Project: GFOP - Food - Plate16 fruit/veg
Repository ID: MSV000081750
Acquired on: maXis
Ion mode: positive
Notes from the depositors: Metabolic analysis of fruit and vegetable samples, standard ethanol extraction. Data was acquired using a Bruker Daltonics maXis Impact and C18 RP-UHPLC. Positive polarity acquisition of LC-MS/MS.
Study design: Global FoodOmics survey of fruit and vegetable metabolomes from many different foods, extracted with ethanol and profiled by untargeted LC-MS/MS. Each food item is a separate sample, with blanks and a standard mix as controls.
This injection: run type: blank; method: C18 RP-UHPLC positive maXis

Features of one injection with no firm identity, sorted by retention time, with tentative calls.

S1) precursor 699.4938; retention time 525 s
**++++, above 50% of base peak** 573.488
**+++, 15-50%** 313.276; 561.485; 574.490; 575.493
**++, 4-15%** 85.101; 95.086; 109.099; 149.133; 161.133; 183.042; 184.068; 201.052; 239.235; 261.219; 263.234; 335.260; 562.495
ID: Tentatively CCC=CCC=CCC=CCCCCCCCC(=O)OC(COC(=O)CCCCCCCCCCCCCCC)COP(=O)(O)OCC or a related isomer (C39H71O8P, [M+H]+). Class: Glycerophospholipids. Estimated probability 0.66.
Assigned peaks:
m/z 85.101 C6H13+
m/z 95.086 C7H11+
m/z 149.133 C11H17+
m/z 161.133 C12H17+
m/z 183.042 C5H12O5P+
m/z 201.052 C5H14O6P+
m/z 561.485 C36H65O4+ (loss of C3H7O4P)
m/z 573.488 C37H65O4+ (loss of C2H7O4P)
Ranked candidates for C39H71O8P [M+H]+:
CCC=CCC=CCC=CCCCCCCCC(=O)OC(COC(=O)CCCCCCCCCCCCCCC)COP(=O)(O)OCC (0.66)
CCC=CCC=CCC=CCCCCCCCC(=O)OCC(COP(=O)(O)OCC)OC(=O)CCCCCCCCCCCCCCC (in silico) (0.04)
other (0.30)

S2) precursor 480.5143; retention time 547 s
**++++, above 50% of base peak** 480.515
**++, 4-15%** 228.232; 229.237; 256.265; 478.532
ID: Likely formula C32H65NO ([M+H]+, ion C32H66NO+).

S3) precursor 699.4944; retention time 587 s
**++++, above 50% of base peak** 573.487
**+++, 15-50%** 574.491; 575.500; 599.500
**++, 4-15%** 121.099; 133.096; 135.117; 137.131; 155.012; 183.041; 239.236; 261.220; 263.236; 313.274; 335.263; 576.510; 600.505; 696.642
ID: Tentatively CCC=CCC=CCC=CCCCCCCCC(=O)OC(COC(=O)CCCCCCCCCCCCCCC)COP(=O)(O)OCC or a related isomer (C39H71O8P, [M+H]+). Class: Glycerophospholipids. Estimated probability 0.67.
Assigned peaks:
m/z 135.117 C10H15+
m/z 137.131 C10H17+
m/z 183.041 C5H12O5P+
m/z 239.236 C16H31O+
m/z 261.220 C18H29O+
m/z 263.236 C18H31O+
m/z 313.274 C19H37O3+
m/z 573.487 C37H65O4+ (loss of C2H7O4P)
m/z 575.500 C37H67O4+ (loss of C2H5O4P)
m/z 599.500 C39H67O4+ (loss of H5O4P)
Ranked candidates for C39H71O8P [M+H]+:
CCC=CCC=CCC=CCCCCCCCC(=O)OC(COC(=O)CCCCCCCCCCCCCCC)COP(=O)(O)OCC (0.67)
CCC=CCC=CCC=CCCCCCCCC(=O)OCC(COP(=O)(O)OCC)OC(=O)CCCCCCCCCCCCCCC (in silico) (0.04)
other (0.29)

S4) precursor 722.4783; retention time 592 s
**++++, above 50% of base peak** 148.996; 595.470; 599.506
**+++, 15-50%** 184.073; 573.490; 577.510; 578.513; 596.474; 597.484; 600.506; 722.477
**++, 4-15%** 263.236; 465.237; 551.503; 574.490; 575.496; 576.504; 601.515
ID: Formula: undetermined. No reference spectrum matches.

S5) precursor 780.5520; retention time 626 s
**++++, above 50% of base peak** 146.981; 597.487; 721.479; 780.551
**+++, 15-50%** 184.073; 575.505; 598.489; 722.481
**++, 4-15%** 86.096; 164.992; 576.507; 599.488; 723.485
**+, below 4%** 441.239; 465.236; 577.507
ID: Likely formula C42H80NO8P ([M+Na]+, ion C42H80NNaO8P+). Class: Glycerophospholipids. Estimated probability 0.74.
Assigned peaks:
m/z 86.096 C5H12N+
m/z 146.981 C2H5NaO4P+
m/z 164.992 C2H7NaO5P+
m/z 465.236 C23H39NaO6P+
m/z 721.479 C39H71NaO8P+ (loss of C3H9N)
m/z 780.551 precursor

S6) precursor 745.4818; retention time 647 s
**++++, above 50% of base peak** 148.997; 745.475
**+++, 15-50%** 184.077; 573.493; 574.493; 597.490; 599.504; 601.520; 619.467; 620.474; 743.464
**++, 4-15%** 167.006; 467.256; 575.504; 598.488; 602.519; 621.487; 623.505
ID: Likely formula C41H71O8P ([M+Na]+, ion C41H71NaO8P+). Estimated probability 0.74.
Assigned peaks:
m/z 148.997 C2H7NaO4P+
m/z 597.490 C39H65O4+ (loss of C2H6NaO4P)
m/z 601.520 C39H69O4+ (loss of C2H2NaO4P)
m/z 621.487 C39H66NaO4+ (loss of C2H5O4P)
m/z 745.475 precursor
Ranked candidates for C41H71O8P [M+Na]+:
CCC=CCC=CCC=CCCCCCCCC(=O)OC(COC(=O)CCCCCCCC=CCC=CCCCCC)COP(=O)(O)OCC (0.47)
CCC=CCC=CCC=CCCCCCCCCCC(=O)OC(COC(=O)CCCCCCCC=CCC=CCCC)COP(=O)(O)OCC (0.03)
other (0.50)

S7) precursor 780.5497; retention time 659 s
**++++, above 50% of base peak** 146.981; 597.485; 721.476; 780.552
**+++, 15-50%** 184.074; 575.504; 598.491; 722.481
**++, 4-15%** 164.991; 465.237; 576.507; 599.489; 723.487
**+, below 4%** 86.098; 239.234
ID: Likely formula C42H80NO8P ([M+Na]+, ion C42H80NNaO8P+). Class: Glycerophospholipids. Estimated probability 0.74.
Assigned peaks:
m/z 146.981 C2H5NaO4P+
m/z 465.237 C23H39NaO6P+
m/z 575.504 C37H67O4+
m/z 721.476 C39H71NaO8P+ (loss of C3H9N)
m/z 780.552 precursor

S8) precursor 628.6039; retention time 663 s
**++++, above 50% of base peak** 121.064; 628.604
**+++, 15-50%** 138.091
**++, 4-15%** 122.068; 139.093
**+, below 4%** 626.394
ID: Ranked ion formulas (unconfirmed): C42H78NO2+ (69% of fragment height). If C42H78NO2+: peaks explained: 138.091 C8H12NO+, 121.064 C8H9O+. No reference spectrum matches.

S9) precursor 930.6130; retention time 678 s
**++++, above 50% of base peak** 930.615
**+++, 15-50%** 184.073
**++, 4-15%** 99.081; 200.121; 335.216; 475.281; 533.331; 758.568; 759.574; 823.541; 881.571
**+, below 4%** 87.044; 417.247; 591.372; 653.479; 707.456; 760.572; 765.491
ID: Fragments with one fitting formula: 99.081 C6H11O+, 87.044 C4H7O2+. Formula: undetermined. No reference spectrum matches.

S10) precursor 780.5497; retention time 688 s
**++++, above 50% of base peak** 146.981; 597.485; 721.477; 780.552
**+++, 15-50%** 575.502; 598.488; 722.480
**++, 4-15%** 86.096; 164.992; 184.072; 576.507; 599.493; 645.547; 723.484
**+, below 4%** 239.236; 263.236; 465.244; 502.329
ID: Likely formula C42H80NO8P ([M+Na]+, ion C42H80NNaO8P+). Class: Glycerophospholipids. Estimated probability 0.74.
Assigned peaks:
m/z 86.096 C5H12N+
m/z 146.981 C2H5NaO4P+
m/z 164.992 C2H7NaO5P+
m/z 645.547 C41H73O5+ (loss of CH7NNaO3P)
m/z 721.477 C39H71NaO8P+ (loss of C3H9N)
m/z 780.552 precursor

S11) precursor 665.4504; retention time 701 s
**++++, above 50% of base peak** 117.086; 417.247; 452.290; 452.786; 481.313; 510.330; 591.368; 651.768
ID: Ion formula probably C42H64O4P+. The selected precursor is its M+2 isotope peak.

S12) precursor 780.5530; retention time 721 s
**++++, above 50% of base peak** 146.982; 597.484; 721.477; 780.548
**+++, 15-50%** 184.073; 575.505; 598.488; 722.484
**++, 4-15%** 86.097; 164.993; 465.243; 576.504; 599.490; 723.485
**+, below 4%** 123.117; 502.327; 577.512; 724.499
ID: Likely formula C42H80NO8P ([M+Na]+, ion C42H80NNaO8P+). Class: Glycerophospholipids. Estimated probability 0.74.
Assigned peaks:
m/z 86.097 C5H12N+
m/z 146.982 C2H5NaO4P+
m/z 164.993 C2H7NaO5P+
m/z 721.477 C39H71NaO8P+ (loss of C3H9N)
m/z 722.484 C39H72NaO8P+•
m/z 780.548 precursor

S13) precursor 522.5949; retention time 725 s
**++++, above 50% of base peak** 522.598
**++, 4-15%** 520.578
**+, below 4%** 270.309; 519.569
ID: Composition C36H76N+; not identified further. This scan alone may not settle the call.

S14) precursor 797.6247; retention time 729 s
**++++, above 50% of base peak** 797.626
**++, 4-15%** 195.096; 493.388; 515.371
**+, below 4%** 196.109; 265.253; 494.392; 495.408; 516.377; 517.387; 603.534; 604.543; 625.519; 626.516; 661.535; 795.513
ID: Ion formula probably C48H86NaO7+.
Assigned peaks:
m/z 265.253 C18H33O+
m/z 604.543 C39H72O4+•
m/z 661.535 C39H74NaO6+ (loss of C9H12O)
m/z 797.626 precursor

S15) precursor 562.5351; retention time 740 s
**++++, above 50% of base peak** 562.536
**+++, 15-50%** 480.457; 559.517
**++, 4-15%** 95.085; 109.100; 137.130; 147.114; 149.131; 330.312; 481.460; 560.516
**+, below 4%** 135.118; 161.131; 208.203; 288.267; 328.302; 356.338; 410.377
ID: Fragments with one fitting formula: 95.085 C7H11+. Formula: undetermined. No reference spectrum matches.
